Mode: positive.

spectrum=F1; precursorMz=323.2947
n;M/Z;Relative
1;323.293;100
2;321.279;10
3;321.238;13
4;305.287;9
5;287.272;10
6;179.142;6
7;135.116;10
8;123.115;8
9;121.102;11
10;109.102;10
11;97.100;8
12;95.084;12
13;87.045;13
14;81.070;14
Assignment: Composition C21H39O2+; not identified further. A better scan would help confirm this. Elutes at 7.1 min.

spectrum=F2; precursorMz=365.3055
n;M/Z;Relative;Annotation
1;365.305;39;precursor
2;305.285;100;
3;287.274;76;C21H35+
4;149.133;35;C11H17+
5;137.132;32;C10H17+
6;135.117;74;C10H15+
7;123.117;48;C9H15+
8;121.101;83;C9H13+
9;109.101;90;C8H13+
10;107.085;36;C8H11+
11;95.085;98;C7H11+
12;93.069;36;C7H9+
13;83.085;30;C6H11+
14;81.070;86;C6H9+
Assignment: Composition C23H41O3+; not identified further. Estimated probability 1.00. Elutes at 7.2 min.

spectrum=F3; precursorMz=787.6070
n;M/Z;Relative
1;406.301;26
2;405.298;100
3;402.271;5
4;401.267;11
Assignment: Likely formula C23H42O4 ([2M+Na]+, ion C46H84NaO8+). Likely class: Fatty Acyls. Another ion of the same compound would help confirm this. Estimated probability 0.82. Elutes at 7.2 min.

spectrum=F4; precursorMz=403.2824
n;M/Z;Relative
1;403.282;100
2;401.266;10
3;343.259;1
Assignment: Tentative composition C23H40NaO4+. A better scan would help confirm this. Elutes at 7.2 min.

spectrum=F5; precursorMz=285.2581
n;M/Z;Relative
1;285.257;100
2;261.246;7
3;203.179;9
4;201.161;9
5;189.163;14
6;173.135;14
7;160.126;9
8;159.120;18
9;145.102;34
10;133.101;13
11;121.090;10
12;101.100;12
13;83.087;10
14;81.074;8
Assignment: Tentative composition C21H33+. Elutes at 7.3 min.

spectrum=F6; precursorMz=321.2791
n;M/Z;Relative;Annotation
1;321.280;100;precursor
2;303.268;22;C21H35O+
3;285.260;9;
4;149.132;6;C11H17+
5;135.116;10;C10H15+
6;133.100;6;C10H13+
7;121.102;9;C9H13+
8;113.060;10;C6H9O2+
9;109.102;9;
10;95.086;12;C7H11+
11;93.069;7;C7H9+
12;87.044;9;C4H7O2+
13;83.085;8;C6H11+
14;81.070;17;C6H9+
Assignment: Tentatively the lipid FA 21:3 (C21H36O2, [M+H]+). Estimated probability 0.57. Elutes at 7.3 min.

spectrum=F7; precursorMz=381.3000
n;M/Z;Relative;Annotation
1;322.278;19;
2;321.278;100;C21H37O2+
3;304.271;26;
4;303.268;97;C21H35O+
5;285.258;39;C21H33+
6;247.240;17;
7;159.118;12;
8;133.102;10;C10H13+
9;121.101;32;C9H13+
10;119.084;12;
11;113.060;10;C6H9O2+
12;107.084;11;C8H11+
13;95.085;19;C7H11+
14;81.033;12;C5H5O+
Assignment: Tentative composition C23H41O4+. Estimated probability 0.59. Elutes at 7.3 min.
Candidates for C23H40O4 [M+H]+, with the chance of each: Persin, CCCCCC=CCC=CCCCCCCCC(=O)CC(O)COC(C)=O: 0.16 | none of these: 0.84

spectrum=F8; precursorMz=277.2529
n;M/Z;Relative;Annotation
1;277.253;100;precursor
2;119.084;1;
3;96.052;1;
4;95.050;29;C6H7O+
5;83.087;2;
6;81.072;2;
7;81.031;1;
Assignment: Composition C19H33O+; not identified further. A better scan would help confirm this. Estimated probability 0.95. Elutes at 7.3 min.

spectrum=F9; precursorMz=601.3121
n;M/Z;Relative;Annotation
1;601.313;100;precursor
2;545.250;5;C24H43NaO10P+
3;527.237;6;C24H41NaO9P+
4;499.243;6;C23H41NaO8P+
5;471.178;3;
6;410.761;5;
7;410.262;14;
8;409.763;14;
9;409.261;22;
10;321.280;4;
11;316.097;3;
12;315.096;15;C12H21NaO6P+
13;259.036;6;
14;179.069;4;
Assignment: Likely formula C28H51O10P ([M+Na]+, ion C28H51NaO10P+). A better scan would help confirm this. Estimated probability 0.79. Elutes at 7.3 min.

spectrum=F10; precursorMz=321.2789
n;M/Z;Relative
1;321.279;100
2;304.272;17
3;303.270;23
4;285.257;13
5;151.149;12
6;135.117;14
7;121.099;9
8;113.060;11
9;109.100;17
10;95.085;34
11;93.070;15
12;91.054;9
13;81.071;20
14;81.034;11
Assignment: Composition C21H37O2+; not identified further. A better scan would help confirm this. Elutes at 7.3 min.

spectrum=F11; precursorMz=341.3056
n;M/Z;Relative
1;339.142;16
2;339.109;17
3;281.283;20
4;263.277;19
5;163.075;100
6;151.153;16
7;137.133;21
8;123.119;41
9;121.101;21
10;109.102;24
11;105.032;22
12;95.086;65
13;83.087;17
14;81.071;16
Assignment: Composition C21H41O3+; not identified further. Elutes at 7.3 min.

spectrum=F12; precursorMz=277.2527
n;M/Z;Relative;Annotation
1;277.253;100;precursor
2;119.085;3;C9H11+
3;109.101;2;C8H13+
4;109.067;3;
5;96.053;2;
6;95.049;48;C6H7O+
7;91.053;2;C7H7+
8;83.086;3;C6H11+
Assignment: Composition C19H33O+; not identified further. A better scan would help confirm this. Estimated probability 0.90. Elutes at 7.4 min.
Candidates for C19H32O [M+H]+, with the chance of each: nonadeca-10,13,16-trien-2-one, CCC=CCC=CCC=CCCCCCCCC(C)=O: 0.08 | 2-[(E)-pentadec-1-enyl]furan, CCCCCCCCCCCCCC=Cc1ccco1: 0.05 | none of these: 0.87

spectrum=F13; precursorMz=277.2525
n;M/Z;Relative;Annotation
1;277.251;100;precursor
2;147.122;4;
3;96.051;3;
4;95.085;2;C7H11+
5;95.049;46;C6H7O+
6;93.068;2;
7;83.085;4;C6H11+
8;81.031;2;
Assignment: Composition C19H33O+; not identified further. A better scan would help confirm this. Estimated probability 0.98. Elutes at 7.4 min.
Candidates for C19H32O [M+H]+, with the chance of each: 5alpha-Androstan-3beta-ol, CC12CCCC1C1CCC3CC(O)CCC3(C)C1CC2: 0.29 | nonadeca-10,13,16-trien-2-one, CCC=CCC=CCC=CCCCCCCCC(C)=O: 0.06 | none of these: 0.65

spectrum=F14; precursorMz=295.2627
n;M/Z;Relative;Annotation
1;295.262;100;precursor
2;277.250;6;
3;181.133;4;
4;130.039;3;
5;123.119;3;
6;119.085;7;C9H11+
7;113.060;66;C6H9O2+
8;95.051;5;
9;87.045;8;C4H7O2+
Assignment: Tentative composition C19H35O2+. A better scan would help confirm this. Estimated probability 0.83. Elutes at 7.4 min.
Candidates for C19H34O2 [M+H]+, with the chance of each: tridecyl (E)-3-cyclopropylprop-2-enoate, CCCCCCCCCCCCCOC(=O)C=CC1CC1: 0.05 | propan-2-yl 3,7,10,11-tetramethyldodeca-2,4-dienoate, CC(C=CCC(C)CCC(C)C(C)C)=CC(=O)OC(C)C: 0.05 | 2-methylpropyl (2E,4E)-3,7,11-trimethyldodeca-2,4-dienoate, CC(C=CCC(C)CCCC(C)C)=CC(=O)OCC(C)C: 0.05 | butan-2-yl (2E,4E)-3,7,11-trimethyldodeca-2,4-dienoate, CCC(C)OC(=O)C=C(C)C=CCC(C)CCCC(C)C: 0.04 | tridecyl (2E,4E)-hexa-2,4-dienoate, CC=CC=CC(=O)OCCCCCCCCCCCCC: 0.04 | none of these: 0.77

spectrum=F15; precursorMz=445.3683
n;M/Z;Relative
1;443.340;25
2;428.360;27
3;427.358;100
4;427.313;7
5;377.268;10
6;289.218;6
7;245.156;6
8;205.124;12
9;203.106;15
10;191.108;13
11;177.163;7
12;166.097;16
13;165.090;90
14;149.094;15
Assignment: Tentative composition C29H49O3+. A better scan would help confirm this. Elutes at 7.4 min.

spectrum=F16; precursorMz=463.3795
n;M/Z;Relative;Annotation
1;445.363;5;
2;428.361;20;
3;427.355;100;C29H47O2+
4;345.277;4;C23H37O2+
5;231.137;4;
6;205.122;9;C13H17O2+
7;203.108;4;
8;191.109;4;
9;177.092;4;
10;166.095;5;
11;165.090;54;C10H13O2+
12;163.112;5;C11H15O+
13;149.097;7;
Assignment: Tentatively Cc1c(C)c2c(c(C)c1O)CCC(C)(CCCC(C)CCCC(C)(O)CCCC(C)(C)O)O2 or a related isomer (C29H50O4, [M+H]+). Likely class: Prenol lipids. Estimated probability 0.51. Elutes at 7.4 min.
Candidates for C29H50O4 [M+H]+, with the chance of each: Cc1c(C)c2c(c(C)c1O)CCC(C)(CCCC(C)CCCC(C)(O)CCCC(C)(C)O)O2: 0.37 | CC1=C(C)C(=O)C(CCC(C)(O)CCCC(C)CCCC(C)CCCC(C)(C)O)=C(C)C1=O: 0.10 | Cc1c(C)c2c(c(C)c1O)CCC(C)(CCCC(C)CC(O)CC(C)CCCC(C)(C)O)O2: 0.09 | Cc1c(C)c2c(c(C)c1O)CC(O)C(C)(CCCC(C)CCCC(C)CCCC(C)CO)O2 (in silico): 0.04 | none of these: 0.40

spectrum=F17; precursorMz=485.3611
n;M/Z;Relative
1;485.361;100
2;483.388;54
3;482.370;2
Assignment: Tentative composition C31H49O4+. A better scan would help confirm this. Elutes at 7.4 min.

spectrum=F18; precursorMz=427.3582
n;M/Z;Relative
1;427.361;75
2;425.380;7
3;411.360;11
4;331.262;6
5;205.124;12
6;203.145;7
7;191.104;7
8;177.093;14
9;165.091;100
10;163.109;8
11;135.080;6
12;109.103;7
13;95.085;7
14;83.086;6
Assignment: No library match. Formula candidates: C29H47O2+ (37% of fragment height). By mass alone: 95.085 C7H11+, 83.086 C6H11+. Elutes at 7.4 min.

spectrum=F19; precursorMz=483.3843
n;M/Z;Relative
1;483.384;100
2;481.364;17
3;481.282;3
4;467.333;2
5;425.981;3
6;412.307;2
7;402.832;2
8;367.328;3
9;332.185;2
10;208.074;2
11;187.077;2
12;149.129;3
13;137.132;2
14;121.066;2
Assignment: Tentative composition C32H51O3+. A better scan would help confirm this. Elutes at 7.4 min.

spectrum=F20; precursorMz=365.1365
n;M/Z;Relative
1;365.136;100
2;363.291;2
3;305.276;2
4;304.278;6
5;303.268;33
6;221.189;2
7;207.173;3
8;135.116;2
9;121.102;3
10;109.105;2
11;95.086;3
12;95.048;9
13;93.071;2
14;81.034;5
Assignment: Tentative composition C20H22NaO5+. A better scan would help confirm this. Elutes at 7.4 min.

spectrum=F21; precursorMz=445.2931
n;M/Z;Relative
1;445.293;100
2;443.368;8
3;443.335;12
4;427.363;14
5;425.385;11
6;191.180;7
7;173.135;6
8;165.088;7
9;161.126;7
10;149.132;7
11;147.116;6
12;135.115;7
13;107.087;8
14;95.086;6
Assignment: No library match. Formula: undetermined. By mass alone: 149.132 C11H17+, 95.086 C7H11+. Elutes at 7.4 min.

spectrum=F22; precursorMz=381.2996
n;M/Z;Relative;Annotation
1;381.297;45;precursor
2;322.279;17;
3;321.279;81;C21H37O2+
4;304.271;21;
5;303.268;100;C21H35O+
6;247.242;6;C18H31+
7;239.200;6;C15H27O2+
8;133.100;5;C10H13+
9;113.061;34;
10;107.048;6;
11;95.049;27;C6H7O+
12;87.043;5;C4H7O2+
13;81.070;7;C6H9+
14;81.032;13;
Assignment: Tentative composition C23H41O4+. A better scan would help confirm this. Estimated probability 0.82. Elutes at 7.5 min.

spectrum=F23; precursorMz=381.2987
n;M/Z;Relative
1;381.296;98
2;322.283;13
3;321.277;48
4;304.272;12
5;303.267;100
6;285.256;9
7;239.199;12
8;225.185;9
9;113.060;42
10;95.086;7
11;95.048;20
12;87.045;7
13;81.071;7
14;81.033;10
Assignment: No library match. Formula: undetermined. Losses from the precursor: C2H4O2 to 321.277. By mass alone: 113.060 C6H9O2+. Elutes at 7.5 min.

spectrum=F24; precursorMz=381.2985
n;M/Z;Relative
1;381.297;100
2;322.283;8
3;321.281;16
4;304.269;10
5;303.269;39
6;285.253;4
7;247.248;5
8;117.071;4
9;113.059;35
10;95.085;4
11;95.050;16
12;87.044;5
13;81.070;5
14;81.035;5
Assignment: Composition C23H41O4+; not identified further. A better scan would help confirm this. Elutes at 7.5 min.

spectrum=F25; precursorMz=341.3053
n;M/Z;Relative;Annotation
1;341.306;25;precursor
2;339.111;42;
3;281.286;43;
4;263.274;28;C19H35+
5;163.077;84;
6;137.132;23;C10H17+
7;125.133;21;
8;123.116;53;
9;111.116;35;C8H15+
10;109.102;49;
11;97.101;76;C7H13+
12;95.086;100;C7H11+
13;83.085;28;C6H11+
14;81.070;60;C6H9+
Assignment: Composition C21H41O3+; not identified further. A better scan would help confirm this. Estimated probability 0.98. Elutes at 7.5 min.

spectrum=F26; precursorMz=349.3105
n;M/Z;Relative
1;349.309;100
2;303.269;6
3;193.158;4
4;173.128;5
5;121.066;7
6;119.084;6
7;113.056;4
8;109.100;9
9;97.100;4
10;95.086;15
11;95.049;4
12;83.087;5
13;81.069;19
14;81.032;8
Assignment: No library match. Formula: undetermined. Losses from the precursor: C2H6O to 303.269. By mass alone: 95.049 C6H7O+, 81.069 C6H9+. Elutes at 7.5 min.

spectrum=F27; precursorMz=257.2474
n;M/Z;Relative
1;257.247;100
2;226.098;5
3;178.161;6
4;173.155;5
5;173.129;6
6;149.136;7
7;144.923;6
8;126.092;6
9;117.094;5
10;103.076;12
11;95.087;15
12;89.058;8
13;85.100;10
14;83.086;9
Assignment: Likely formula C16H32O2 ([M+H]+, ion C16H33O2+). Elutes at 7.6 min.

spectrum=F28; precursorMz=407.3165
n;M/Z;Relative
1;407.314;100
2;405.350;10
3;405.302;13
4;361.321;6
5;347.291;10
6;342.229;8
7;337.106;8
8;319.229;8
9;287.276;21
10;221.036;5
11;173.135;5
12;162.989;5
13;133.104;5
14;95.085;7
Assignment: Tentative composition C25H43O4+. A better scan would help confirm this. Elutes at 7.6 min.

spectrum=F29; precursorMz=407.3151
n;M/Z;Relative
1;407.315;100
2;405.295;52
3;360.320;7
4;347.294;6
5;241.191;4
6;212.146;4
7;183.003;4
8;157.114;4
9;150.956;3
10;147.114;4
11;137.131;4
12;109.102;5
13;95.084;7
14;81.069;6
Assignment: Tentative composition C25H43O4+. A better scan would help confirm this. Elutes at 7.7 min.

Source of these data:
Sample origin: Homo sapiens
Instrument: maXis
Preparation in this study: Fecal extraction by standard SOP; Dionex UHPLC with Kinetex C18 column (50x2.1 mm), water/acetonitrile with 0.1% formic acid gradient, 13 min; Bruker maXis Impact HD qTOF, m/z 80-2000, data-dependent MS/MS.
Material: feces
Dataset: Danone fermentation study
